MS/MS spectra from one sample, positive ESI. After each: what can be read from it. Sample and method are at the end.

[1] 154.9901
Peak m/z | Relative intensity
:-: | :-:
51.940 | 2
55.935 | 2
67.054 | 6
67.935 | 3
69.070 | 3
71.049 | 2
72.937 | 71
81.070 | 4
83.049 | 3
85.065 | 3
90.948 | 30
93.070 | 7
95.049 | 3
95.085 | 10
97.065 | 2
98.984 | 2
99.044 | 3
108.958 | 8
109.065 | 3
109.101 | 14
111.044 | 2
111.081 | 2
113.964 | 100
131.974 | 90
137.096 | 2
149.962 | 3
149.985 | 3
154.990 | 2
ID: Likely inorganic or metal-containing ion. Estimated probability 0.80. tR 5.3 min.

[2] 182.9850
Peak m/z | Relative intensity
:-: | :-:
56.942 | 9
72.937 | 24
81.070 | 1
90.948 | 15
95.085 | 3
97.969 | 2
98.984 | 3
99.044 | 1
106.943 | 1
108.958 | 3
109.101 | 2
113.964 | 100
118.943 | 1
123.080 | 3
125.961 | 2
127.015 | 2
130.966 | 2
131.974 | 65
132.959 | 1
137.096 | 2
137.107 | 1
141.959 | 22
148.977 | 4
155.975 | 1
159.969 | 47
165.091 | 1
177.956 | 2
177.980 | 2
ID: Likely inorganic or metal-containing ion. Estimated probability 0.80. tR 5.4 min.

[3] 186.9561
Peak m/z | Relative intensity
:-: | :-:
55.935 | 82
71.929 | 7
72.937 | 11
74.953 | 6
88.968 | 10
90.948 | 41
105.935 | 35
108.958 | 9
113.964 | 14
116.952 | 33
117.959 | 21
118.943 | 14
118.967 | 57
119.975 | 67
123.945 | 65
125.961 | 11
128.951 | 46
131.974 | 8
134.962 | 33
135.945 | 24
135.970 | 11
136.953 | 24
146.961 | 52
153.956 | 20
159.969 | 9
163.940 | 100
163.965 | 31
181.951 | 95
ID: Likely inorganic or metal-containing ion. Estimated probability 0.80. tR 5.4 min.

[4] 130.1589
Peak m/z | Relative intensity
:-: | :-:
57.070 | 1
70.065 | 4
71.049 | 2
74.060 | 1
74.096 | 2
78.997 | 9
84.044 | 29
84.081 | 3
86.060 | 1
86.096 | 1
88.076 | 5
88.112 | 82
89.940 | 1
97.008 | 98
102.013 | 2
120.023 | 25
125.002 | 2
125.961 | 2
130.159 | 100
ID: Composition C8H20N+; not identified further. tR 5.4 min.

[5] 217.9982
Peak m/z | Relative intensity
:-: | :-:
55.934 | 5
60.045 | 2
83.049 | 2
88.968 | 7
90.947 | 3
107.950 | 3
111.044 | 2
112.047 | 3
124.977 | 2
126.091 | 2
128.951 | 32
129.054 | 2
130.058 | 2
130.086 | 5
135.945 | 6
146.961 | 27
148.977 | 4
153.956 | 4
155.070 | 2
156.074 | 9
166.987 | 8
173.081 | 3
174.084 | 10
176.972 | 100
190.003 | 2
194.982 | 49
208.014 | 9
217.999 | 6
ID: Likely inorganic or metal-containing ion. Estimated probability 0.80. tR 5.4 min.

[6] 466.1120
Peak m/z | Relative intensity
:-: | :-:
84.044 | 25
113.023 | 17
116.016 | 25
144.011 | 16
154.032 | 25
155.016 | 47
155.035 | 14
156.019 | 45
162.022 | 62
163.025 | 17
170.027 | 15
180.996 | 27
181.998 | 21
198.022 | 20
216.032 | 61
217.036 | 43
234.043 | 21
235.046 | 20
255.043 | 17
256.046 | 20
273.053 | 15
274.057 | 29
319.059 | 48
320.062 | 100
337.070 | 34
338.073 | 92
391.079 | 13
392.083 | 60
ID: C16H24N3O11S+; most likely C16H23N3O11S as [M+H]+. No structure assigned. Class: Carboxylic acids and derivatives. A better scan would help confirm this. Estimated probability 0.78. tR 5.4 min.
Peaks: 338.073 = C11H16NO11+; 337.070 = C11H17N2O8S+; 319.059 = C11H15N2O7S+; 273.053 = C10H13N2O5S+; 255.043 = C10H11N2O4S+; 235.046 = C15H9NS+•; 234.043 = C8H12NO5S+; 216.032 = C8H10NO4S+; 198.022 = C8H8NO3S+; 180.996 = C8H5O3S+; 170.027 = C7H8NO2S+; 162.022 = C5H8NO3S+; 155.016 = C7H7O2S+; 154.032 = C7H8NOS+; 144.011 = C5H6NO2S+; 116.016 = C4H6NOS+; 113.023 = C5H5O3+; 84.044 = C4H6NO+

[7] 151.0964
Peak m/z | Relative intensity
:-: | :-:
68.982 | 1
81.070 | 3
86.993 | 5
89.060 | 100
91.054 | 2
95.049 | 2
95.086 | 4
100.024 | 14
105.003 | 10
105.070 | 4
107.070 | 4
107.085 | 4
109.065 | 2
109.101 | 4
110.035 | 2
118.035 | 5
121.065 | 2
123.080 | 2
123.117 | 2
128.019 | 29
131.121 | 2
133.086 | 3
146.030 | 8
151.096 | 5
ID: Tentatively Triethylene glycol, OCCOCCOCCO or a related isomer (C6H14O4, [M+H]+). Class: Organooxygen compounds. Estimated probability 0.53. tR 5.4 min.
Ranked candidates for C6H14O4 [M+H]+: Triethylene glycol, OCCOCCOCCO, p=0.47; none of these, p=0.53
Peaks: 151.096 = precursor; 89.060 = C4H9O2+ (loss of C2H6O2)

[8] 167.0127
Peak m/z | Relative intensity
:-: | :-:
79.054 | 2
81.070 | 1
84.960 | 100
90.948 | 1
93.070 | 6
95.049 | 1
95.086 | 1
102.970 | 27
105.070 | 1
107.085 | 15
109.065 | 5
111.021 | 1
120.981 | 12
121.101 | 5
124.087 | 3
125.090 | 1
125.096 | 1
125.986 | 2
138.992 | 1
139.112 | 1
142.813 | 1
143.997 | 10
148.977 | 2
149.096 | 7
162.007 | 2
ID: Likely inorganic or metal-containing ion. Estimated probability 0.80. tR 5.4 min.

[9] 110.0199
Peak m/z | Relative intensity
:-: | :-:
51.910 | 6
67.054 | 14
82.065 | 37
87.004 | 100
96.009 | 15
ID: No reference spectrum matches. No confident formula. tR 5.4 min.

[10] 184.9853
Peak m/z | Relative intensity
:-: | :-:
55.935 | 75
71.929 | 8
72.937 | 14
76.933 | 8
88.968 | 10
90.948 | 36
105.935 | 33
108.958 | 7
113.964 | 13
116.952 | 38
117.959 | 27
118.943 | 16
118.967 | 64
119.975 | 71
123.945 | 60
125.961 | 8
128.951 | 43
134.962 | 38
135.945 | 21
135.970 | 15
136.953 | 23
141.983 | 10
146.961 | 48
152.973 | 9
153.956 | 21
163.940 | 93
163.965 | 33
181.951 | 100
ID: Likely inorganic or metal-containing ion. Estimated probability 0.80. tR 5.4 min.

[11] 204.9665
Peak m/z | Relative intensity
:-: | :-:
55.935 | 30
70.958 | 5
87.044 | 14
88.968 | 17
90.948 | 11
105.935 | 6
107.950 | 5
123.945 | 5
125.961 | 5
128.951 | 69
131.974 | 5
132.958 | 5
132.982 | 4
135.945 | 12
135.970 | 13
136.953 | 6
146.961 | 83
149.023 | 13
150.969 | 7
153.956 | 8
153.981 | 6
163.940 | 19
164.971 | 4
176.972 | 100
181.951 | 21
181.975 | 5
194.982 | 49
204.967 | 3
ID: Likely inorganic or metal-containing ion. Estimated probability 0.80. tR 5.4 min.

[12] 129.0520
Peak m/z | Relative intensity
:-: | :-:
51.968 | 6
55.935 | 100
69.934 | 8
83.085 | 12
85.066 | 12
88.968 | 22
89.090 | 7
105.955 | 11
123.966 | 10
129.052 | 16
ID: Tentative composition C4H10NaO3+. tR 5.4 min.

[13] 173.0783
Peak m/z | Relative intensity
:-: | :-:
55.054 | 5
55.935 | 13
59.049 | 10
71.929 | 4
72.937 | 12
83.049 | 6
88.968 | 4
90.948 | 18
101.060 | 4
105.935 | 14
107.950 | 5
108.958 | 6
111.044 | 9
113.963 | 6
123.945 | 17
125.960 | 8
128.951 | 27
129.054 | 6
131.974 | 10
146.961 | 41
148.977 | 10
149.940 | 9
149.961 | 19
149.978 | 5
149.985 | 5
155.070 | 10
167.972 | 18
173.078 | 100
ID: Tentative composition C6H14NaO4+. The call may need more than this one scan. Some main peaks are unassigned, so the spectrum may be mixed. tR 5.4 min.

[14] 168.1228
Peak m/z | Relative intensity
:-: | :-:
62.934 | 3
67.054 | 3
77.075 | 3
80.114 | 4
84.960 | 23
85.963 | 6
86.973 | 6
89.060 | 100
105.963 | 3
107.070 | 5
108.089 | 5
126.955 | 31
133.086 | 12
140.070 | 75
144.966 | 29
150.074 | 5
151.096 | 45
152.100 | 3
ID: Composition C6H18NO4+; not identified further. A better scan would help confirm this. tR 5.4 min.

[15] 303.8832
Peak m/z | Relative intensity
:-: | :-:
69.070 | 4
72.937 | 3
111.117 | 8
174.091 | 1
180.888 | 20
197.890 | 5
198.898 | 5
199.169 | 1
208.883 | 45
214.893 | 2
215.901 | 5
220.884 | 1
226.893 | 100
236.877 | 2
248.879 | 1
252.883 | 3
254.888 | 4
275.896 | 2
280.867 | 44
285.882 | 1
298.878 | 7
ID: Likely inorganic or metal-containing ion. Estimated probability 0.80. tR 5.4 min.

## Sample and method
Organism or sample type: Komagataella phaffii
Instrument: Q Exactive HF
Preparation in this study: Acquity HSS T3 reverse phase column (2.1 x 150 mm, 1.8 um); A: water 0.1% formic acid, B: 95% acetonitrile; Q Exactive HF, DDA, positive mode.
Method: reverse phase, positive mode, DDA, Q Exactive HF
Data set: Komagataella phaffii metabolites RP ACN
